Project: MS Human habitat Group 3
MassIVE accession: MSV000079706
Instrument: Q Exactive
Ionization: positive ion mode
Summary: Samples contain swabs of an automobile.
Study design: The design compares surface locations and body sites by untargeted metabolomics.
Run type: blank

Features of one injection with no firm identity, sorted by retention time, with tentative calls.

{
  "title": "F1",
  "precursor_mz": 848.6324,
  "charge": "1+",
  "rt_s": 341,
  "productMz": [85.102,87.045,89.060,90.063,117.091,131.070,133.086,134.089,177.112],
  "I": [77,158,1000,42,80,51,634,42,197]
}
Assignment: Likely formula C42H86O15 ([M+NH4]+, ion C42H90NO15+). Likely class: Organooxygen compounds.
Annotated peaks: m/z 177.112 C8H17O4+; m/z 131.070 C6H11O3+; m/z 117.091 C6H13O2+; m/z 89.060 C4H9O2+; m/z 87.045 C4H7O2+; m/z 85.102 C6H13+
Chance of each structure for C42H86O15 [M+NH4]+: CCCCCCCCCCCCCCOCCOCCOCCOCCOCCOCCOCCOCCOCCOCCOCCOCCOCCOCCO: 0.47; other: 0.53

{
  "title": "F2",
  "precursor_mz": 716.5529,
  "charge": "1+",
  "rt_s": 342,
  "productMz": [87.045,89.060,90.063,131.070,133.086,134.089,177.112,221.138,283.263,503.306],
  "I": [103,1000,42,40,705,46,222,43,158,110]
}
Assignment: Likely formula C36H74O12 ([M+NH4]+, ion C36H78NO12+). Likely class: Organooxygen compounds.
Annotated peaks: m/z 503.306 C22H47O12+; m/z 283.263 C18H35O2+; m/z 221.138 C10H21O5+; m/z 177.112 C8H17O4+; m/z 131.070 C6H11O3+; m/z 89.060 C4H9O2+; m/z 87.045 C4H7O2+
Chance of each structure for C36H74O12 [M+NH4]+: CCCCCCCCCCCCCCOCCOCCOCCOCCOCCOCCOCCOCCOCCOCCOCCO: 0.46; other: 0.54

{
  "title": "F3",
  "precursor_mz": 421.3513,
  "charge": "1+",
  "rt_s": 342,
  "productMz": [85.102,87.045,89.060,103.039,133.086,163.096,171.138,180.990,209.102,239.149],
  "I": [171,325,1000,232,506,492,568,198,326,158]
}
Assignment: Likely formula C23H48O6 ([M+H]+, ion C23H49O6+). Likely class: Organooxygen compounds. A better scan would help confirm this.
Annotated peaks: m/z 239.149 C10H23O6+; m/z 209.102 C8H17O6+; m/z 171.138 C10H19O2+; m/z 163.096 C7H15O4+; m/z 103.039 C4H7O3+; m/z 87.045 C4H7O2+; m/z 85.102 C6H13+
Chance of each structure for C23H48O6 [M+H]+: 2-[2-[2-[2-(2-tridecoxyethoxy)ethoxy]ethoxy]ethoxy]ethanol, CCCCCCCCCCCCCOCCOCCOCCOCCOCCO: 0.25; other: 0.75

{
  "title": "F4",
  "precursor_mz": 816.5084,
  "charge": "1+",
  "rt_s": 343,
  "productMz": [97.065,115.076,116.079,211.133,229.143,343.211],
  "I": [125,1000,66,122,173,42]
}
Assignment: Likely formula C42H70O14 ([M+NH4]+, ion C42H74NO14+).
Annotated peaks: m/z 343.211 C18H31O6+; m/z 229.143 C12H21O4+; m/z 211.133 C12H19O3+; m/z 115.076 C6H11O2+; m/z 97.065 C6H9O+

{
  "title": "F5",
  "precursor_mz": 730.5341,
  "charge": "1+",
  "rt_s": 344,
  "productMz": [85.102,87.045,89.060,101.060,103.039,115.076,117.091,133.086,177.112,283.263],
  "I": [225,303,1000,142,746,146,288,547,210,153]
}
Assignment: Tentatively CCCCCCCCCCCCCCOCCOCCOCCOCCOCCOCCOCCOCCOCCOCCOCC(=O)O or a related isomer (C36H72O13, [M+NH4]+).
Annotated peaks: m/z 283.263 C18H35O2+; m/z 177.112 C8H17O4+; m/z 117.091 C6H13O2+; m/z 115.076 C6H11O2+; m/z 103.039 C4H7O3+; m/z 101.060 C5H9O2+; m/z 89.060 C4H9O2+; m/z 87.045 C4H7O2+; m/z 85.102 C6H13+
Chance of each structure for C36H72O13 [M+NH4]+: CCCCCCCCCCCCCCOCCOCCOCCOCCOCCOCCOCCOCCOCCOCCOCC(=O)O: 0.38; other: 0.62

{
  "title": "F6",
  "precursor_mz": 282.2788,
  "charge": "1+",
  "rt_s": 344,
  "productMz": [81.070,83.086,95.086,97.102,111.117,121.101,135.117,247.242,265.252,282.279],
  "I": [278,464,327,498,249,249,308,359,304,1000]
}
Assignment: Tentatively the lipid FA 18:1 amide (C18H35NO, [M+H]+).
Annotated peaks: m/z 282.279 C18H36NO+ (precursor); m/z 265.252 C18H33O+ (NH3 lost); m/z 247.242 C18H31+ (H2O + NH3 lost); m/z 135.117 C10H15+; m/z 121.101 C9H13+; m/z 111.117 C8H15+; m/z 97.102 C7H13+; m/z 95.086 C7H11+; m/z 83.086 C6H11+; m/z 81.070 C6H9+

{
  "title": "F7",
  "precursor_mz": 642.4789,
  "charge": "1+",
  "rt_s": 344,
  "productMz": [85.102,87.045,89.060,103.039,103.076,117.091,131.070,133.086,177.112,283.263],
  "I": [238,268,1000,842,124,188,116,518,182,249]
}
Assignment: Tentatively CCCCCCCCCCCCCCOCCOCCOCCOCCOCCOCCOCCOCCOCC(=O)O or a related isomer (C32H64O11, [M+NH4]+). Likely class: Carboxylic acids and derivatives.
Annotated peaks: m/z 283.263 C18H35O2+; m/z 177.112 C8H17O4+; m/z 131.070 C6H11O3+; m/z 117.091 C6H13O2+; m/z 103.076 C5H11O2+; m/z 103.039 C4H7O3+; m/z 89.060 C4H9O2+; m/z 87.045 C4H7O2+; m/z 85.102 C6H13+
Chance of each structure for C32H64O11 [M+NH4]+: CCCCCCCCCCCCCCOCCOCCOCCOCCOCCOCCOCCOCCOCC(=O)O: 0.60; other: 0.40

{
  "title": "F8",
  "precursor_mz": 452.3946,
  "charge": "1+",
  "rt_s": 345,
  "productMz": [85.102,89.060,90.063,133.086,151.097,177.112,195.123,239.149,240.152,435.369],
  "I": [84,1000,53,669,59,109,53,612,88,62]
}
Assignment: [M+NH4]+ of C24H50O6; probably CCCCCCCCCCCCCCOCCOCCOCCOCCOCCO or a near isomer. Likely class: Organooxygen compounds.
Annotated peaks: m/z 435.369 C24H51O6+ (NH3 lost); m/z 239.149 C10H23O6+; m/z 195.123 C8H19O5+; m/z 151.097 C6H15O4+; m/z 85.102 C6H13+
Chance of each structure for C24H50O6 [M+NH4]+: CCCCCCCCCCCCCCOCCOCCOCCOCCOCCO: 0.74; other: 0.26

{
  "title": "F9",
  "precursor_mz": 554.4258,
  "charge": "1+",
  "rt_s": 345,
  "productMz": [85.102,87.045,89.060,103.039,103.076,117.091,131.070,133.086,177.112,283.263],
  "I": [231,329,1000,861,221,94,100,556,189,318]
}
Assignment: Likely formula C28H56O9 ([M+NH4]+, ion C28H60NO9+).
Annotated peaks: m/z 283.263 C18H35O2+; m/z 177.112 C8H17O4+; m/z 131.070 C6H11O3+; m/z 117.091 C6H13O2+; m/z 103.076 C5H11O2+; m/z 103.039 C4H7O3+; m/z 89.060 C4H9O2+; m/z 87.045 C4H7O2+; m/z 85.102 C6H13+
Chance of each structure for C28H56O9 [M+NH4]+: CCCCCCCCCCCCCCOCCOCCOCCOCCOCCOCCOCC(=O)O: 0.36; CCCCCCCCCCCCC(C)OCCOCCOCCOCCOCCOCCOCC(=O)O: 0.10; other: 0.54

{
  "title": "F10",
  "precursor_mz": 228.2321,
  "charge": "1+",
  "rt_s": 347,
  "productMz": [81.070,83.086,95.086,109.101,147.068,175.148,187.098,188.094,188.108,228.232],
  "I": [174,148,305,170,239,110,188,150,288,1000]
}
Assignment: Ion formula C14H30NO+; adduct and structure open. A better scan would help confirm this.

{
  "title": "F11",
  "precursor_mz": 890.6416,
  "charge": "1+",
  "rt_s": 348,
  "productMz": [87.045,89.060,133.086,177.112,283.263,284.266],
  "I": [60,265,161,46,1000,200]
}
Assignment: [M+NH4]+ of C44H88O16; probably CCCCCCCCCCCCCCCC(=O)OCCOCCOCCOCCOCCOCCOCCOCCOCCOCCOCCOCCOCCOCCO or a near isomer.
Annotated peaks: m/z 283.263 C18H35O2+; m/z 177.112 C8H17O4+; m/z 89.060 C4H9O2+; m/z 87.045 C4H7O2+
Chance of each structure for C44H88O16 [M+NH4]+: CCCCCCCCCCCCCCCC(=O)OCCOCCOCCOCCOCCOCCOCCOCCOCCOCCOCCOCCOCCOCCO: 0.73; other: 0.27

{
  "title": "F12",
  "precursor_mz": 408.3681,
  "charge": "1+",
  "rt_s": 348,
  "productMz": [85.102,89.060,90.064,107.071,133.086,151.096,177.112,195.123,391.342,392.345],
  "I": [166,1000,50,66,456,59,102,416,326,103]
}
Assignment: Tentatively 2-[2-[2-(2-tetradecoxyethoxy)ethoxy]ethoxy]ethanol, CCCCCCCCCCCCCCOCCOCCOCCOCCO or a related isomer (C22H46O5, [M+NH4]+). Likely class: Organooxygen compounds.
Annotated peaks: m/z 391.342 C22H47O5+ (NH3 lost); m/z 195.123 C8H19O5+; m/z 151.096 C6H15O4+; m/z 107.071 C4H11O3+; m/z 85.102 C6H13+
Chance of each structure for C22H46O5 [M+NH4]+: 2-[2-[2-(2-tetradecoxyethoxy)ethoxy]ethoxy]ethanol, CCCCCCCCCCCCCCOCCOCCOCCOCCO: 0.69; other: 0.31

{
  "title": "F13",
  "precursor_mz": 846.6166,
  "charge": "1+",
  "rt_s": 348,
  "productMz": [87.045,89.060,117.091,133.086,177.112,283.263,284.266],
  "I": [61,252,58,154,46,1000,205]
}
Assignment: [M+NH4]+ of C42H84O15; probably CCCCCCCCCCCCCCCC(=O)OCCOCCOCCOCCOCCOCCOCCOCCOCCOCCOCCOCCOCCO or a near isomer. Likely class: Fatty Acyls.
Annotated peaks: m/z 283.263 C18H35O2+; m/z 177.112 C8H17O4+; m/z 117.091 C6H13O2+; m/z 89.060 C4H9O2+; m/z 87.045 C4H7O2+
Chance of each structure for C42H84O15 [M+NH4]+: CCCCCCCCCCCCCCCC(=O)OCCOCCOCCOCCOCCOCCOCCOCCOCCOCCOCCOCCOCCO: 0.74; other: 0.26

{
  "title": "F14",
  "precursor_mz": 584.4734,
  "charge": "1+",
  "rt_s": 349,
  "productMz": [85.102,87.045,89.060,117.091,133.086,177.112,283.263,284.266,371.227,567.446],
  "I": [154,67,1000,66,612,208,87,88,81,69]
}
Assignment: Tentatively CCCCCCCCCCCCCCOCCOCCOCCOCCOCCOCCOCCOCCO or a related isomer (C30H62O9, [M+NH4]+). Likely class: Organooxygen compounds.
Annotated peaks: m/z 567.446 C30H63O9+ (NH3 lost); m/z 371.227 C16H35O9+; m/z 283.263 C18H35O2+; m/z 177.112 C8H17O4+; m/z 117.091 C6H13O2+; m/z 89.060 C4H9O2+; m/z 87.045 C4H7O2+; m/z 85.102 C6H13+
Chance of each structure for C30H62O9 [M+NH4]+: CCCCCCCCCCCCCCOCCOCCOCCOCCOCCOCCOCCOCCO: 0.64; other: 0.36

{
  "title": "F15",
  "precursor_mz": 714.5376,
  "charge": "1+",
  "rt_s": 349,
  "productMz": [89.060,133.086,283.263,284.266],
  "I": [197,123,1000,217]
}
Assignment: [M+NH4]+ of C36H72O12; probably CCCCCCCCCCCCCCCC(=O)OCCOCCOCCOCCOCCOCCOCCOCCOCCOCCO or a near isomer. Likely class: Fatty Acyls.
Annotated peaks: m/z 283.263 C18H35O2+; m/z 89.060 C4H9O2+
Chance of each structure for C36H72O12 [M+NH4]+: CCCCCCCCCCCCCCCC(=O)OCCOCCOCCOCCOCCOCCOCCOCCOCCOCCO: 0.74; other: 0.26

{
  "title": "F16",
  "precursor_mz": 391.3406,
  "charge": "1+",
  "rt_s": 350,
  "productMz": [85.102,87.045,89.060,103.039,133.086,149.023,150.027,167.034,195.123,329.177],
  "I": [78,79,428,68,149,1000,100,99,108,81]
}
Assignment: Ion formula C22H47O5+; adduct and structure open.

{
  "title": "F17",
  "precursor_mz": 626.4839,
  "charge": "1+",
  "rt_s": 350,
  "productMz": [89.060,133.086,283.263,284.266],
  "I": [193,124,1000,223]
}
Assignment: [M+NH4]+ of C32H64O10; probably CCCCCCCCCCCCCCCC(=O)OCCOCCOCCOCCOCCOCCOCCOCCO or a near isomer. Likely class: Fatty Acyls.
Annotated peaks: m/z 283.263 C18H35O2+; m/z 89.060 C4H9O2+
Chance of each structure for C32H64O10 [M+NH4]+: CCCCCCCCCCCCCCCC(=O)OCCOCCOCCOCCOCCOCCOCCOCCO: 0.79; other: 0.21

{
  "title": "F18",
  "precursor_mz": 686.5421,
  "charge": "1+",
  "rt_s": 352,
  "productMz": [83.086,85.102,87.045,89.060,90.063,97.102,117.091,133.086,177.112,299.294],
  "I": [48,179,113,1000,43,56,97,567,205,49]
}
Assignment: Tentatively CCCCCCCCCCCCCCCOCCOCCOCCOCCOCCOCCOCCOCCOCCOCCO or a related isomer (C35H72O11, [M+NH4]+). Likely class: Organooxygen compounds.
Annotated peaks: m/z 299.294 C19H39O2+; m/z 177.112 C8H17O4+; m/z 117.091 C6H13O2+; m/z 97.102 C7H13+; m/z 89.060 C4H9O2+; m/z 87.045 C4H7O2+; m/z 85.102 C6H13+; m/z 83.086 C6H11+
Chance of each structure for C35H72O11 [M+NH4]+: CCCCCCCCCCCCCCCOCCOCCOCCOCCOCCOCCOCCOCCOCCOCCO: 0.40; other: 0.60

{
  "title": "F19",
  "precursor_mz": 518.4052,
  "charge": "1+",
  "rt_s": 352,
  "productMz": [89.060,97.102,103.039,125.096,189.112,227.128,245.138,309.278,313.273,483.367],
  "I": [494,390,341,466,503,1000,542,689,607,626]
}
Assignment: Ion formula probably C28H56NO7+.
Annotated peaks: m/z 483.367 C28H51O6+ (H2O + NH3 lost); m/z 313.273 C19H37O3+; m/z 309.278 C20H37O2+; m/z 245.138 C12H21O5+; m/z 227.128 C12H19O4+; m/z 189.112 C9H17O4+; m/z 125.096 C8H13O+; m/z 103.039 C4H7O3+; m/z 97.102 C7H13+

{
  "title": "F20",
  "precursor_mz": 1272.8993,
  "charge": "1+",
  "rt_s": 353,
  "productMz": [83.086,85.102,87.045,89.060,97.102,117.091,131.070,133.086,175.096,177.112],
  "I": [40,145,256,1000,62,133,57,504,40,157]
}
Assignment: Tentatively CCCCCCCCCCCCCCCCOCCOCCOCCOCCOCCOCCOCCOCCOCCOCCOCCOCCOCCOCCOCCOCCOCCOCCOCCOCCOCCOCCOCCO or a related isomer (C62H126O24, [M+NH4]+).
Annotated peaks: m/z 177.112 C8H17O4+; m/z 175.096 C8H15O4+; m/z 131.070 C6H11O3+; m/z 117.091 C6H13O2+; m/z 97.102 C7H13+; m/z 89.060 C4H9O2+; m/z 87.045 C4H7O2+; m/z 85.102 C6H13+; m/z 83.086 C6H11+
Chance of each structure for C62H126O24 [M+NH4]+: CCCCCCCCCCCCCCCCOCCOCCOCCOCCOCCOCCOCCOCCOCCOCCOCCOCCOCCOCCOCCOCCOCCOCCOCCOCCOCCOCCOCCO: 0.34; other: 0.66

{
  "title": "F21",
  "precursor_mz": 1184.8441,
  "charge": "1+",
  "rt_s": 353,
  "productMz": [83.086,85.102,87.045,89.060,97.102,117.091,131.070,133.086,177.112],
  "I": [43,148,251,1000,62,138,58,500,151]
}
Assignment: Likely formula C58H118O22 ([M+NH4]+, ion C58H122NO22+).
Annotated peaks: m/z 177.112 C8H17O4+; m/z 131.070 C6H11O3+; m/z 117.091 C6H13O2+; m/z 97.102 C7H13+; m/z 89.060 C4H9O2+; m/z 87.045 C4H7O2+; m/z 85.102 C6H13+; m/z 83.086 C6H11+
Chance of each structure for C58H118O22 [M+NH4]+: CCCCCCCCCCCCCCCCOCCOCCOCCOCCOCCOCCOCCOCCOCCOCCOCCOCCOCCOCCOCCOCCOCCOCCOCCOCCOCCO: 0.21; other: 0.79

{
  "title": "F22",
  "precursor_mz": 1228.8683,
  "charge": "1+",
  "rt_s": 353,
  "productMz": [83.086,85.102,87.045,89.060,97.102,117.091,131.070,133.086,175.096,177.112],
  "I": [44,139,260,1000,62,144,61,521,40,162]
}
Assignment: Likely formula C60H122O23 ([M+NH4]+, ion C60H126NO23+).
Annotated peaks: m/z 177.112 C8H17O4+; m/z 175.096 C8H15O4+; m/z 131.070 C6H11O3+; m/z 117.091 C6H13O2+; m/z 97.102 C7H13+; m/z 89.060 C4H9O2+; m/z 87.045 C4H7O2+; m/z 85.102 C6H13+; m/z 83.086 C6H11+
Chance of each structure for C60H122O23 [M+NH4]+: CCCCCCCCCCCCCCCCOCCOCCOCCOCCOCCOCCOCCOCCOCCOCCOCCOCCOCCOCCOCCOCCOCCOCCOCCOCCOCCOCCO: 0.34; CCCCCCCCCCCCCCC(C)OCCOCCOCCOCCOCCOCCOCCOCCOCCOCCOCCOCCOCCOCCOCCOCCOCCOCCOCCOCCOCCOCCO (in silico): 0.03; other: 0.63

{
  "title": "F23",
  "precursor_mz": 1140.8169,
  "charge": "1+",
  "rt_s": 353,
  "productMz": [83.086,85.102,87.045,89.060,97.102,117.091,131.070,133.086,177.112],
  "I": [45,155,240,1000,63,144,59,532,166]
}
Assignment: Tentatively Polyethylene glycol cetyl ether, CCCCCCCCCCCCCCCCOCCOCCOCCOCCOCCOCCOCCOCCOCCOCCOCCOCCOCCOCCOCCOCCOCCOCCOCCOCCO or a related isomer (C56H114O21, [M+NH4]+).
Annotated peaks: m/z 177.112 C8H17O4+; m/z 131.070 C6H11O3+; m/z 117.091 C6H13O2+; m/z 97.102 C7H13+; m/z 89.060 C4H9O2+; m/z 87.045 C4H7O2+; m/z 85.102 C6H13+; m/z 83.086 C6H11+
Chance of each structure for C56H114O21 [M+NH4]+: Polyethylene glycol cetyl ether, CCCCCCCCCCCCCCCCOCCOCCOCCOCCOCCOCCOCCOCCOCCOCCOCCOCCOCCOCCOCCOCCOCCOCCOCCOCCO: 0.37; other: 0.63

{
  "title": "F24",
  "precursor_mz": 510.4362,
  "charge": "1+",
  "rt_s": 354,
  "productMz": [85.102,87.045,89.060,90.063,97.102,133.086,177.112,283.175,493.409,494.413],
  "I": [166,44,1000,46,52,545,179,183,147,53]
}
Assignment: Tentatively CCCCCCCCCCCCCCCOCCOCCOCCOCCOCCOCCO or a related isomer (C27H56O7, [M+NH4]+). Likely class: Organooxygen compounds.
Annotated peaks: m/z 493.409 C27H57O7+ (NH3 lost); m/z 283.175 C12H27O7+; m/z 97.102 C7H13+; m/z 87.045 C4H7O2+; m/z 85.102 C6H13+
Chance of each structure for C27H56O7 [M+NH4]+: CCCCCCCCCCCCCCCOCCOCCOCCOCCOCCOCCO: 0.51; other: 0.49

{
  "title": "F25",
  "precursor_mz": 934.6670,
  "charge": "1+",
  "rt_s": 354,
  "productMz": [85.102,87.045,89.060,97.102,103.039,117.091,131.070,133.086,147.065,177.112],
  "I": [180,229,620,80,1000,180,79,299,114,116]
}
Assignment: Tentatively CCCCCCCCCCCCCCCC(=O)OCCOCCOCCOCCOCCOCCOCCOCCOCCOCCOCCOCCOCCOCCOCCO or a related isomer (C46H92O17, [M+NH4]+). Likely class: Fatty Acyls. A better scan would help confirm this.
Annotated peaks: m/z 177.112 C8H17O4+; m/z 147.065 C6H11O4+; m/z 131.070 C6H11O3+; m/z 117.091 C6H13O2+; m/z 103.039 C4H7O3+; m/z 97.102 C7H13+; m/z 89.060 C4H9O2+; m/z 87.045 C4H7O2+; m/z 85.102 C6H13+
Chance of each structure for C46H92O17 [M+NH4]+: CCCCCCCCCCCCCCCC(=O)OCCOCCOCCOCCOCCOCCOCCOCCOCCOCCOCCOCCOCCOCCOCCO: 0.64; other: 0.36

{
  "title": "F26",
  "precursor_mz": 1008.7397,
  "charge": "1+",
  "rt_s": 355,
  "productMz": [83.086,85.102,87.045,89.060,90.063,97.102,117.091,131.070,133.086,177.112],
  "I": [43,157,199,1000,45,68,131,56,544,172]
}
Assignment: Tentatively CCCCCCCCCCCCCCCCOCCOCCOCCOCCOCCOCCOCCOCCOCCOCCOCCOCCOCCOCCOCCOCCOCCO or a related isomer (C50H102O18, [M+NH4]+).
Annotated peaks: m/z 177.112 C8H17O4+; m/z 131.070 C6H11O3+; m/z 117.091 C6H13O2+; m/z 97.102 C7H13+; m/z 89.060 C4H9O2+; m/z 87.045 C4H7O2+; m/z 85.102 C6H13+; m/z 83.086 C6H11+
Chance of each structure for C50H102O18 [M+NH4]+: CCCCCCCCCCCCCCCCOCCOCCOCCOCCOCCOCCOCCOCCOCCOCCOCCOCCOCCOCCOCCOCCOCCO: 0.56; other: 0.44

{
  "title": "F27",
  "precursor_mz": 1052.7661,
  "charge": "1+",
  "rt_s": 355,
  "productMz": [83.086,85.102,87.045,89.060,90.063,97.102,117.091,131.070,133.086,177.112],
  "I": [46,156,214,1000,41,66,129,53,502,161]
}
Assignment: Tentatively CCCCCCCCCCCCCCCCOCCOCCOCCOCCOCCOCCOCCOCCOCCOCCOCCOCCOCCOCCOCCOCCOCCOCCO or a related isomer (C52H106O19, [M+NH4]+). Likely class: Organooxygen compounds.
Annotated peaks: m/z 177.112 C8H17O4+; m/z 131.070 C6H11O3+; m/z 117.091 C6H13O2+; m/z 97.102 C7H13+; m/z 89.060 C4H9O2+; m/z 87.045 C4H7O2+; m/z 85.102 C6H13+; m/z 83.086 C6H11+
Chance of each structure for C52H106O19 [M+NH4]+: CCCCCCCCCCCCCCCCOCCOCCOCCOCCOCCOCCOCCOCCOCCOCCOCCOCCOCCOCCOCCOCCOCCOCCO: 0.68; other: 0.32

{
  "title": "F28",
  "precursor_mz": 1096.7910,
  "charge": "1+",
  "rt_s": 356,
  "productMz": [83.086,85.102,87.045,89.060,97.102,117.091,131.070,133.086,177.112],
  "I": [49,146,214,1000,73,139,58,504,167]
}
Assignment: Tentatively CCCCCCCCCCCCCCCCOCCOCCOCCOCCOCCOCCOCCOCCOCCOCCOCCOCCOCCOCCOCCOCCOCCOCCOCCO or a related isomer (C54H110O20, [M+NH4]+).
Annotated peaks: m/z 177.112 C8H17O4+; m/z 131.070 C6H11O3+; m/z 117.091 C6H13O2+; m/z 97.102 C7H13+; m/z 89.060 C4H9O2+; m/z 87.045 C4H7O2+; m/z 85.102 C6H13+; m/z 83.086 C6H11+
Chance of each structure for C54H110O20 [M+NH4]+: CCCCCCCCCCCCCCCCOCCOCCOCCOCCOCCOCCOCCOCCOCCOCCOCCOCCOCCOCCOCCOCCOCCOCCOCCO: 0.36; other: 0.64

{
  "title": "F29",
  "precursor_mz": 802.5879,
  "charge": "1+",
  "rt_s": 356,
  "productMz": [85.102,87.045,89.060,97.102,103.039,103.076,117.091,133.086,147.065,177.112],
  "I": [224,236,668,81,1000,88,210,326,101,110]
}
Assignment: Tentatively CCCCCCCCCCCCCCCCOCCOCCOCCOCCOCCOCCOCCOCCOCCOCCOCCOCC(=O)O or a related isomer (C40H80O14, [M+NH4]+).
Annotated peaks: m/z 177.112 C8H17O4+; m/z 147.065 C6H11O4+; m/z 117.091 C6H13O2+; m/z 103.076 C5H11O2+; m/z 103.039 C4H7O3+; m/z 97.102 C7H13+; m/z 89.060 C4H9O2+; m/z 87.045 C4H7O2+; m/z 85.102 C6H13+
Chance of each structure for C40H80O14 [M+NH4]+: CCCCCCCCCCCCCCCCOCCOCCOCCOCCOCCOCCOCCOCCOCCOCCOCCOCC(=O)O: 0.60; other: 0.40

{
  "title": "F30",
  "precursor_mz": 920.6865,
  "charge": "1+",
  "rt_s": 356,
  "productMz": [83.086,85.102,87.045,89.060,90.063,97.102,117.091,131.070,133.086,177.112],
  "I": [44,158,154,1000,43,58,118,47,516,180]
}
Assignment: Tentatively CCCCCCCCCCCCCCCCOCCOCCOCCOCCOCCOCCOCCOCCOCCOCCOCCOCCOCCOCCOCCO or a related isomer (C46H94O16, [M+NH4]+). Likely class: Organooxygen compounds.
Annotated peaks: m/z 177.112 C8H17O4+; m/z 131.070 C6H11O3+; m/z 117.091 C6H13O2+; m/z 97.102 C7H13+; m/z 89.060 C4H9O2+; m/z 87.045 C4H7O2+; m/z 85.102 C6H13+; m/z 83.086 C6H11+
Chance of each structure for C46H94O16 [M+NH4]+: CCCCCCCCCCCCCCCCOCCOCCOCCOCCOCCOCCOCCOCCOCCOCCOCCOCCOCCOCCOCCO: 0.37; other: 0.63
